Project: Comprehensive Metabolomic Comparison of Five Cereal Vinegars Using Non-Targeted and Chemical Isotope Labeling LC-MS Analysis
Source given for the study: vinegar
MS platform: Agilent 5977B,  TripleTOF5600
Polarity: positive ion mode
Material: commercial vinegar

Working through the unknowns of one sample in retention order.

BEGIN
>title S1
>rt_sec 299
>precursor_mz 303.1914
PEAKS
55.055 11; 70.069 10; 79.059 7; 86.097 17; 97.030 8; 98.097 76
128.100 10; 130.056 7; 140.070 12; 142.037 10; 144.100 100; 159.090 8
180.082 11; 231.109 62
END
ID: Small ions: 98.097 C6H12N+, 97.030 C5H5O2+, 86.097 C5H12N+, 55.055 C4H7+. No formula scored well. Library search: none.

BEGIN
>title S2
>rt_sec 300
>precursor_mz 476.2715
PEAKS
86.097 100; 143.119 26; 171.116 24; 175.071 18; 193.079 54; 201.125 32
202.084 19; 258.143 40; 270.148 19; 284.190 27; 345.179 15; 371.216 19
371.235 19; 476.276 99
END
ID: Small ions: 143.119 C7H15N2O+, 86.097 C5H12N+. No formula scored well. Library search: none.

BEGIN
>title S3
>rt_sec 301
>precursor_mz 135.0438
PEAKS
50.019 16; 51.026 57; 53.041 6; 77.039 100 C6H5+ loss of C2H2O2; 79.053 15 C6H7+ loss of C2O2; 91.056 4
END
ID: Likely formula C8H6O2 ([M+H]+, ion C8H7O2+).

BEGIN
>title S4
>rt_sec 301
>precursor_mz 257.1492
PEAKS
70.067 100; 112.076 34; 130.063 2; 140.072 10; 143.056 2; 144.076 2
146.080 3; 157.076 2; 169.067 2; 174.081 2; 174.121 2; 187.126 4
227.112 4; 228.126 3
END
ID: Tentative composition C12H21N2O4+. Some main peaks are unassigned, so the spectrum may be mixed.

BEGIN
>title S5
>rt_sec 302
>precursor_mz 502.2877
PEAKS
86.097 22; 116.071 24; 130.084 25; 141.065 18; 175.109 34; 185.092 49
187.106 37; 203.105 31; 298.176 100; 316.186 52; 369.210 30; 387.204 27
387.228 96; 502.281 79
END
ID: Small ions: 116.071 C5H10NO2+, 86.097 C5H12N+. No formula scored well. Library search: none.

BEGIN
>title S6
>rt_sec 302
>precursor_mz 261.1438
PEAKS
60.046 40; 69.073 13; 74.062 17; 86.097 100 C5H12N+; 127.051 15 C5H7N2O2+; 132.102 49 C6H14NO2+
155.081 13 C7H11N2O2+; 170.089 17; 173.128 14 C8H17N2O2+ loss of C3H4O3; 183.064 12; 184.076 14; 187.089 23
190.145 12 C9H20NO3+ loss of C2HNO2; 198.103 12
END
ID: Likely formula C11H20N2O5 ([M+H]+, ion C11H21N2O5+).

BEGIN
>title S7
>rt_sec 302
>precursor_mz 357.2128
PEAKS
70.067 54; 72.084 19; 86.102 14; 144.102 100 C7H14NO2+; 169.097 27 C8H13N2O2+; 196.063 16
197.094 31; 199.107 24 C9H15N2O3+; 214.110 15; 224.092 91 C11H14NO4+; 241.111 30; 311.117 21
312.191 23 C15H26N3O4+ loss of CH3NO; 339.098 27
END
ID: Tentative composition C16H29N4O5+.
Ranked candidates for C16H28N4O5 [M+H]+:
CCOC(=O)C1CCCN1C(=O)C(CC(N)=O)NC(=O)C(N)C(C)C (in silico) (11%)
other (89%)

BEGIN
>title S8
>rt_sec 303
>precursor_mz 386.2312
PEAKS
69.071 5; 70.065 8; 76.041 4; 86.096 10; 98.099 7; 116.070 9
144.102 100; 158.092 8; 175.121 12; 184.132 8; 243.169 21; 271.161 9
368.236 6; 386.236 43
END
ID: Small ions: 116.070 C5H10NO2+, 86.096 C5H12N+, 70.065 C4H8N+. No formula scored well. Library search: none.

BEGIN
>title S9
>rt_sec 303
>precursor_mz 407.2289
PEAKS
84.047 13; 86.098 25; 103.056 4 C8H7+; 120.080 100 C8H10N+; 130.049 58; 147.077 59 C5H11N2O3+
233.163 50; 243.132 7; 260.161 28 C11H22N3O4+; 261.160 15 C15H21N2O2+; 297.055 27; 389.102 6
389.161 5; 407.228 12 C20H31N4O5+ (precursor)
END
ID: [M+H]+ of C20H30N4O5; a weak lead is Phe-Leu-Gln, CC(C)CC(NC(=O)C(N)Cc1ccccc1)C(=O)NC(CCC(N)=O)C(=O)O or something close to it.
Ranked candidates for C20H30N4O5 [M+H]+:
Phe-Leu-Gln, CC(C)CC(NC(=O)C(N)Cc1ccccc1)C(=O)NC(CCC(N)=O)C(=O)O (41%)
Phe-Ile-Gln, CCC(C)C(NC(=O)C(N)Cc1ccccc1)C(=O)NC(CCC(N)=O)C(=O)O (8%)
other (51%)

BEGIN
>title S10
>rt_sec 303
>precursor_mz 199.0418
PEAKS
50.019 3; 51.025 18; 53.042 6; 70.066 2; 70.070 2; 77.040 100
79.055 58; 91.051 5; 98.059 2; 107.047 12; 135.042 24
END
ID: Small ions: 79.055 C6H7+, 77.040 C6H5+. Tentative formulas, best first: C9H11O3S+ (score 0.36, explains 41%). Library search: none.

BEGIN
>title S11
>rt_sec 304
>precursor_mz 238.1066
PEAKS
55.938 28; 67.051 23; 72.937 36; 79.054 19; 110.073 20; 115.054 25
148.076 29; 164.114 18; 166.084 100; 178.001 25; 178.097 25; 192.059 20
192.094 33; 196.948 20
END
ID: Tentative composition C12H16NO4+. Some main peaks are unassigned, so the spectrum may be mixed.

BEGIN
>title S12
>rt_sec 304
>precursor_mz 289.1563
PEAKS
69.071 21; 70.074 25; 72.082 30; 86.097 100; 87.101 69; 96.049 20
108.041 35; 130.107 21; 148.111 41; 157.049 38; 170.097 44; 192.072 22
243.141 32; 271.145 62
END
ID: Small ions: 170.097 C12H12N+, 86.097 C5H12N+, 72.082 C4H10N+, 69.071 C5H9+. No formula scored well. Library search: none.

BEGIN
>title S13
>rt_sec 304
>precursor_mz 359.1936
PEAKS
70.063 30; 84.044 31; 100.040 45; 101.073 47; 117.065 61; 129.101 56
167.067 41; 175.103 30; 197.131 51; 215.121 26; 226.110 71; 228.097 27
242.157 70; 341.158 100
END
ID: Small ions: 117.065 C4H9N2O2+, 100.040 C4H6NO2+. No formula scored well. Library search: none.

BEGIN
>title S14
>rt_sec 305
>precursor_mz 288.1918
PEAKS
69.072 18; 72.083 23; 86.097 100 C5H12N+; 87.057 4; 118.086 12 C5H12NO2+; 129.102 18 C6H13N2O+
132.103 3; 143.116 6; 155.117 3; 157.096 3; 171.114 11 C8H15N2O2+; 175.107 23 C7H15N2O3+
183.112 3; 288.193 5 C13H26N3O4+ (precursor)
END
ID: [M+H]+ of C13H25N3O4; a weak lead is Ile-Gly-Val, CCC(C)C(N)C(=O)NCC(=O)NC(C(=O)O)C(C)C or something close to it.
Ranked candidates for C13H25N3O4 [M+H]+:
Ile-Gly-Val, CCC(C)C(N)C(=O)NCC(=O)NC(C(=O)O)C(C)C (45%)
Leu-Gly-Val, CC(C)CC(N)C(=O)NCC(=O)NC(C(=O)O)C(C)C (6%)
other (49%)

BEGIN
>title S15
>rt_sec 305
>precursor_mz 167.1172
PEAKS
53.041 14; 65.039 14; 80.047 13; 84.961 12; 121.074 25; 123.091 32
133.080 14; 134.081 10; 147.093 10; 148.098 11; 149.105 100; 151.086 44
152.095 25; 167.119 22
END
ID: Likely formula C9H14N2O ([M+H]+, ion C9H15N2O+).

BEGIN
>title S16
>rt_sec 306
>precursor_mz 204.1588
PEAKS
55.057 12; 73.065 14 C4H9O+; 82.985 5; 86.097 100 C5H12N+; 91.051 9; 101.057 7
120.081 7 C8H10N+ loss of C2H12O3; 130.063 4; 131.005 11; 132.102 15 C6H14NO2+ loss of C4H8O; 161.086 9; 174.087 5
186.088 4; 188.102 4
END
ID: Likely formula C10H21NO3 ([M+H]+, ion C10H22NO3+). This scan alone may not settle the call.

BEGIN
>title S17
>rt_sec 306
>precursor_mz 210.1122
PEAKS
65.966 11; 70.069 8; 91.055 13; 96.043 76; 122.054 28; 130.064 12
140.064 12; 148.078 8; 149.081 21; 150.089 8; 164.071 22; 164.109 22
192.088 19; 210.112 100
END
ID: Likely formula C11H15NO3 ([M+H]+, ion C11H16NO3+).

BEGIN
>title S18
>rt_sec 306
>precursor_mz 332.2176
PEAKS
55.058 3; 56.052 5; 72.082 19; 74.061 12 C3H8NO+; 84.045 4; 86.097 4 C5H12N+
101.070 10 C4H9N2O+; 110.097 4 C7H12N+; 128.107 16 C7H14NO+; 129.102 5 C6H13N2O+; 155.117 2; 173.129 100 C8H17N2O2+
201.124 15 C9H17N2O3+; 231.167 3
END
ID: Likely formula C15H29N3O5 ([M+H]+, ion C15H30N3O5+).
Ranked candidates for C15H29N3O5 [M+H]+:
Thr-Val-Leu, CC(C)CC(NC(=O)C(NC(=O)C(N)C(C)O)C(C)C)C(=O)O (21%)
Thr-Val-Ile, CCC(C)C(NC(=O)C(NC(=O)C(N)C(C)O)C(C)C)C(=O)O (9%)
other (70%)

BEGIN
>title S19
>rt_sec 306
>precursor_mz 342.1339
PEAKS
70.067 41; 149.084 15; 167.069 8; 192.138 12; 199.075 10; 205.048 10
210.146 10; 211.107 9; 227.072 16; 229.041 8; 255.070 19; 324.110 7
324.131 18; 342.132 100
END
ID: No formula scored well. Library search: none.

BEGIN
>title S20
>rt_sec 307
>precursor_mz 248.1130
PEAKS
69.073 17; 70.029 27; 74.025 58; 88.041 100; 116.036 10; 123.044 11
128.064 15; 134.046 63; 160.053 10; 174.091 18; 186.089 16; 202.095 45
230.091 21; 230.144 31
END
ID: Likely formula C10H17NO6 ([M+H]+, ion C10H18NO6+). Some main peaks are unassigned, so the spectrum may be mixed.

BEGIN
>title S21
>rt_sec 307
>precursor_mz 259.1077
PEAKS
77.040 9 C6H5+; 84.046 32 C4H6NO+; 91.056 10; 103.053 18 C8H7+; 120.082 100 C8H10N+; 131.002 7
173.109 6; 181.076 8 C12H9N2+ loss of C2H6O3; 182.084 17; 186.094 19; 200.131 9; 211.089 26
214.081 8; 231.117 10
END
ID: Tentative composition C14H15N2O3+.

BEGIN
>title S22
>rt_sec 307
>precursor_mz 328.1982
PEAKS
55.057 8; 70.068 29; 72.083 63; 84.044 6 C4H6NO+; 86.097 70 C5H12N+; 116.071 83 C5H10NO2+
167.078 7; 185.164 100 C10H21N2O+; 213.156 15; 229.151 10; 241.151 8; 269.154 53
282.137 5; 311.166 5
END
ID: Tentative composition C14H26N5O4+. This spectrum alone may not be enough to confirm it.
Ranked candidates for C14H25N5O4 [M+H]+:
NCCCCC(NC(=O)C1CCCN1C=O)C(=O)NCC(N)=O (in silico) (12%)
other (88%)

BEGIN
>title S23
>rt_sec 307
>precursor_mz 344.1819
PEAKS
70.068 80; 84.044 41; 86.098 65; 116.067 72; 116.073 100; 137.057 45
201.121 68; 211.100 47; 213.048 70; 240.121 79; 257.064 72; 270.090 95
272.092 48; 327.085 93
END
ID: Small ions: 84.044 C4H6NO+. No formula scored well. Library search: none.

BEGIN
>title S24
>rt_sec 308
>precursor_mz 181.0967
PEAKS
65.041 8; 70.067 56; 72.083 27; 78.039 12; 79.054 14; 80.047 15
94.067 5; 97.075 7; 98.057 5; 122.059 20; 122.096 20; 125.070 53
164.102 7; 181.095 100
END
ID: Small ions: 79.054 C6H7+. No formula scored well. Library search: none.

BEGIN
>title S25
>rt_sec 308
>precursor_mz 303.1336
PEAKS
86.097 12 C5H12N+; 87.102 7; 115.053 3; 157.137 6; 158.138 13; 167.070 5 C9H11O3+
182.084 5; 195.090 100; 205.078 3; 206.087 11; 207.089 11; 225.098 6
267.115 6; 285.119 38
END
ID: [M+H]+ of C16H18N2O4; best candidate, uncertain: Aspergillspin B, OCC(O)C(O)CC(O)c1nccc2c1[nH]c1ccccc12.
Ranked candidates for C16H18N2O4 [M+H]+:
Aspergillspin B, OCC(O)C(O)CC(O)c1nccc2c1[nH]c1ccccc12 (65%)
other (35%)

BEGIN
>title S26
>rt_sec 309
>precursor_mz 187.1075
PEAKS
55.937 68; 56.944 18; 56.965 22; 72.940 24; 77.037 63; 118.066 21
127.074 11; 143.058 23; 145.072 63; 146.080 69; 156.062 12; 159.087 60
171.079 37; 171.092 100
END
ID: Tentative composition C8H15N2O3+. Possibly formed in the source. Some main peaks are unassigned, so the spectrum may be mixed.

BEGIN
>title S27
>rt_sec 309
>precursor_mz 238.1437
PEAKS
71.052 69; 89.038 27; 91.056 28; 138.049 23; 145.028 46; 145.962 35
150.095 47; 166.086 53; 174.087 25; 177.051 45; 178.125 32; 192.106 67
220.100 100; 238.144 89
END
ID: Tentative composition C13H20NO3+. Some main peaks are unassigned, so the spectrum may be mixed.

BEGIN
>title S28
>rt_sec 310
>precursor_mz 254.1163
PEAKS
73.064 4 C4H9O+; 94.066 11 C6H8N+; 122.059 88 C7H8NO+; 165.067 5; 167.072 4; 180.063 9
192.082 7 C14H10N+ loss of C2H6O2; 193.087 22; 194.095 40; 208.112 16 C15H14N+ loss of CH2O2; 236.129 87; 238.097 6
239.090 5; 254.117 100 C16H16NO2+ (precursor)
END
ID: Tentative composition C16H16NO2+. This ion alone may not settle the call.

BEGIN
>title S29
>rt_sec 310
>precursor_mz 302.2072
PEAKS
69.072 9; 72.082 6; 86.097 100 C5H12N+; 118.083 2; 157.133 77 C8H17N2O+; 185.126 14
231.170 4 C11H23N2O3+ loss of C3H5NO
END
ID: [M+H]+ of C14H27N3O4; a weak lead is Ala-Ile-Val, CCC(C)C(NC(=O)C(C)N)C(=O)NC(C(=O)O)C(C)C or something close to it.
Ranked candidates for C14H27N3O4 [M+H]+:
Ala-Ile-Val, CCC(C)C(NC(=O)C(C)N)C(=O)NC(C(=O)O)C(C)C (59%)
Ala-Leu-Val, CC(C)CC(NC(=O)C(C)N)C(=O)NC(C(=O)O)C(C)C (6%)
other (35%)
